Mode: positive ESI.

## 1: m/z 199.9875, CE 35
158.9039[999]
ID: Likely inorganic or metal-containing ion. This scan alone may not settle the call. Retention 408 s.

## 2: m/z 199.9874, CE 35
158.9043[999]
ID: Likely inorganic or metal-containing ion. This scan alone may not settle the call. Retention 419 s.

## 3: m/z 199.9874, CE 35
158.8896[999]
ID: Likely inorganic or metal-containing ion. This scan alone may not settle the call. The spectrum may be mixed. Retention 441 s.

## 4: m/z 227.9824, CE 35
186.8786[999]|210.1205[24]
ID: Likely inorganic or metal-containing ion. This scan alone may not settle the call. Retention 447 s.

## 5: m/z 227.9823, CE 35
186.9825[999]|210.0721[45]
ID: Likely inorganic or metal-containing ion. This scan alone may not settle the call. Retention 452 s.

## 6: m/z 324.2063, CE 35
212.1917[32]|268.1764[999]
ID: Tentative composition C20H26N3O+. This scan alone may not settle the call. Much of the strong signal is not assigned to this ion. Retention 454 s.

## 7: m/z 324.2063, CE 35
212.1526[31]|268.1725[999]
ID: Tentative composition C20H26N3O+. This scan alone may not settle the call. Much of the strong signal is not assigned to this ion. Retention 456 s.

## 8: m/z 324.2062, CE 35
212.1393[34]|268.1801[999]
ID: Tentative composition C20H26N3O+. This scan alone may not settle the call. Retention 461 s.
Annotated peaks: 268.1801 = C17H22N3+ loss of C3H4O

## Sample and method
Listed for the study as a whole: Petroselinum crispum, blank sample
MS platform: LTQ-FT (Thermo Fisher Scientific)
This injection: treatment: cultivation shelf grown; tissue: root; organism: Petroselinum crispum; cultivar: Paramount
Title: LC-MS analysis of parsley
